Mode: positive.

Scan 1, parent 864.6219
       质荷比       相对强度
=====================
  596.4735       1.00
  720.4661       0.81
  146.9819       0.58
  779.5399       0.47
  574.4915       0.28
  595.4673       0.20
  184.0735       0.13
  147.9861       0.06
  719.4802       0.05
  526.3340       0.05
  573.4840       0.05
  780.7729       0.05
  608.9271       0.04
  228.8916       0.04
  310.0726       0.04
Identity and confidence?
Ion formula probably C46H90NO11S+. A better scan would help confirm this. It comes off at 17.4 min.

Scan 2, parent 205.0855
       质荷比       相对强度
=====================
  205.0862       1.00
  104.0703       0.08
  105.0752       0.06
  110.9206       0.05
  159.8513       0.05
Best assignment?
Ion formula probably C12H13O3+. It comes off at 16.7 min.

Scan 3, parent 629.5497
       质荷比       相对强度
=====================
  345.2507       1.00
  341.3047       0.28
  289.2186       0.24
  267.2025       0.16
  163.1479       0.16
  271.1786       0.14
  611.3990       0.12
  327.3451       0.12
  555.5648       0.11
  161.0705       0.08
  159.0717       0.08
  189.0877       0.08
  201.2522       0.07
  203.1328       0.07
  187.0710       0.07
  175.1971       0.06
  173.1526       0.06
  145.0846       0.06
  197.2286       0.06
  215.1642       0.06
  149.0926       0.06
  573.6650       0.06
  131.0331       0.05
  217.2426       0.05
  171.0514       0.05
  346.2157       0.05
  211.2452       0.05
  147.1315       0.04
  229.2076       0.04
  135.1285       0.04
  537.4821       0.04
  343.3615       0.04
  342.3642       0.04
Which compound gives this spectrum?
Ion formula probably C41H73O4+. Some main peaks are unassigned, so the spectrum may be mixed. It comes off at 17.9 min.

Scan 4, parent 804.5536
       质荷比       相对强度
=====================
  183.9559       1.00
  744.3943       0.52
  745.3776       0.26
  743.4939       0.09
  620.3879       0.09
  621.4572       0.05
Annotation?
Composition C46H79NO8P+; not identified further. Class: Glycerophospholipids. A better scan would help confirm this. Estimated probability 0.96. It comes off at 16.6 min.

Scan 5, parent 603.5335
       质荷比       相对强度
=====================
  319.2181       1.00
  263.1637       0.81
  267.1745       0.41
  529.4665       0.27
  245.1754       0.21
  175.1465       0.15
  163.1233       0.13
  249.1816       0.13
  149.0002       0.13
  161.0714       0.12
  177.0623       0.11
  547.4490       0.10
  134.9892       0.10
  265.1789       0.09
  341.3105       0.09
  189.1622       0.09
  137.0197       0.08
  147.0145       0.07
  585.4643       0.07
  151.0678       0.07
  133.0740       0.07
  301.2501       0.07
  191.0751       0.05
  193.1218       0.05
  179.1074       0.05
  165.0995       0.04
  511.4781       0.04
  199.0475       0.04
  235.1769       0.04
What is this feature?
Ion formula probably C39H71O4+. It comes off at 17.2 min.

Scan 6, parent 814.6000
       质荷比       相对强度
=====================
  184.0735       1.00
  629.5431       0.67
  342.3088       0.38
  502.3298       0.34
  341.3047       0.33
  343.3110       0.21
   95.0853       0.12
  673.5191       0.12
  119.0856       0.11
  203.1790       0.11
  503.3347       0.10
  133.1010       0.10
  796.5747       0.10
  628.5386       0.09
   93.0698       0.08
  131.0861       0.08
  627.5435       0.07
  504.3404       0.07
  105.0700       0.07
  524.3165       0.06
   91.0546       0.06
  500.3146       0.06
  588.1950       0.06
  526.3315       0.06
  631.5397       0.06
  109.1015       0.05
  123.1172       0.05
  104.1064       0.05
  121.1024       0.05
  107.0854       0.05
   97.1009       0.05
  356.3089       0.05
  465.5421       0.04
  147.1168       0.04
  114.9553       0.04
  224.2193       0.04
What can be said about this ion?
Small ions: 133.1010 C10H13+, 131.0861 C10H11+, 123.1172 C9H15+, 119.0856 C9H11+, 109.1015 C8H13+, 107.0854 C8H11+, 105.0700 C8H9+, 104.1064 C5H14NO+, 97.1009 C7H13+, 95.0853 C7H11+, 93.0698 C7H9+, 91.0546 C7H7+. It comes off at 17.5 min.

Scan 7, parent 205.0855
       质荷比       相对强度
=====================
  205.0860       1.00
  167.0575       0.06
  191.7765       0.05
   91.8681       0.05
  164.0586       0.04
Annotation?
Composition C12H13O3+; not identified further. A better scan would help confirm this. It comes off at 16.9 min.

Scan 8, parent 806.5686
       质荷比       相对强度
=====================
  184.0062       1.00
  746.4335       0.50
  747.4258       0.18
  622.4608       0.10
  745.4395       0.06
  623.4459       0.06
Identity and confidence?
Ion formula probably C46H81NO8P+. It comes off at 17.9 min.

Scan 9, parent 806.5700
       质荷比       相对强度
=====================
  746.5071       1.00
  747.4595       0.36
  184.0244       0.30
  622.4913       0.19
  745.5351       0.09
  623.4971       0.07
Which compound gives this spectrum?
Ion formula probably C46H81NO8P+. A better scan would help confirm this. It comes off at 17.7 min.

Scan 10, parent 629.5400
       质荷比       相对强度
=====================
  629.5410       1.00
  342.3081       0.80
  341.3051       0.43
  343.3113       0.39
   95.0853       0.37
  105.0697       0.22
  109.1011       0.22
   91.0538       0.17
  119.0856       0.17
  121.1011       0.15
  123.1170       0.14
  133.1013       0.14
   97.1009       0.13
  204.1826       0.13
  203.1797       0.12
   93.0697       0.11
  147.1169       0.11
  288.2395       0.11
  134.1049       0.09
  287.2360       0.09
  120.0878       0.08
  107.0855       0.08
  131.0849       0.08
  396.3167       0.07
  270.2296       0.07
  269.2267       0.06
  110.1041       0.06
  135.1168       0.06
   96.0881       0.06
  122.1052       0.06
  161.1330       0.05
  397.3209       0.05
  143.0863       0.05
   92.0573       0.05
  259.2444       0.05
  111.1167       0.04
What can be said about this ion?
Ion formula probably C41H71O4+. What was isolated is the M+2 isotope of that ion. Estimated probability 0.82. It comes off at 17.0 min.

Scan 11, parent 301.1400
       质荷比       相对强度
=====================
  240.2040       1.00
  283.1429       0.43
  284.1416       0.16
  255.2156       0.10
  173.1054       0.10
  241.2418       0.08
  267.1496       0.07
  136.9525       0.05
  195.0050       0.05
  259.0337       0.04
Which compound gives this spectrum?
Ion formula probably C16H22NaO4+. A better scan would help confirm this. It comes off at 16.7 min.

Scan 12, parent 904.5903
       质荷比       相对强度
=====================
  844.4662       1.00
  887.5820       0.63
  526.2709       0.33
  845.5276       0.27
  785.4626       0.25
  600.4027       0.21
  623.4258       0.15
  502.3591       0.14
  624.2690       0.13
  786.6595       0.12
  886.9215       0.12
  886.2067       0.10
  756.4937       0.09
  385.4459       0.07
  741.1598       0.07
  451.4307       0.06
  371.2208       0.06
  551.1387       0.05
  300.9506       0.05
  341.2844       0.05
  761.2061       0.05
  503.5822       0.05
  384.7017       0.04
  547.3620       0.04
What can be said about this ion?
Ion formula probably C47H87NO13P+. It comes off at 17.2 min.

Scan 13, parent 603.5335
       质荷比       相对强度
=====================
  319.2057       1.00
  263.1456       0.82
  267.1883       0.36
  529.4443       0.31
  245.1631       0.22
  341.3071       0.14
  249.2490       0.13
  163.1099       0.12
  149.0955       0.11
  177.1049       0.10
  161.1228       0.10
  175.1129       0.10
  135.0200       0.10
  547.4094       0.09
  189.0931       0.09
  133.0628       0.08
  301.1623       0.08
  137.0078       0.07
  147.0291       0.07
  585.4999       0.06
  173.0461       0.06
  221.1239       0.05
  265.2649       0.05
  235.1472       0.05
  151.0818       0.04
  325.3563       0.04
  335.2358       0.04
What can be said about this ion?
Ion formula probably C39H71O4+. A better scan would help confirm this. It comes off at 17.3 min.

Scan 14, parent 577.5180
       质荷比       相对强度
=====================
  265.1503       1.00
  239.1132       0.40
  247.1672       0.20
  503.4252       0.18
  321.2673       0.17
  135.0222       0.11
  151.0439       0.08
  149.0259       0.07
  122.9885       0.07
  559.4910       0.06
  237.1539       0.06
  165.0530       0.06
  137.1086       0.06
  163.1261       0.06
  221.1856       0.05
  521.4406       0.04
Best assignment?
Composition C37H69O4+; not identified further. A better scan would help confirm this. Some main peaks are unassigned, so the spectrum may be mixed. It comes off at 16.7 min.

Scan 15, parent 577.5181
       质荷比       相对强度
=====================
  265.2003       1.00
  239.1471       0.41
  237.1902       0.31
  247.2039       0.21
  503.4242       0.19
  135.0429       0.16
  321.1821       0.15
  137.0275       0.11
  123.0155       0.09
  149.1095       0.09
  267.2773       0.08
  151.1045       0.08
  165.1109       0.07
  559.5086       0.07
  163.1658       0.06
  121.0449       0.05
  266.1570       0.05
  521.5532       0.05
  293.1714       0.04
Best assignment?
Composition C37H69O4+; not identified further. A better scan would help confirm this. Some main peaks are unassigned, so the spectrum may be mixed. It comes off at 16.8 min.

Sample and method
Organism: Homo sapiens
Acquired on: LTQ Velos ETD
Method: LC-MS/MS lipidomics positive mode
Clinical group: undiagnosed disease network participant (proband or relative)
Material: blood plasma
Dataset: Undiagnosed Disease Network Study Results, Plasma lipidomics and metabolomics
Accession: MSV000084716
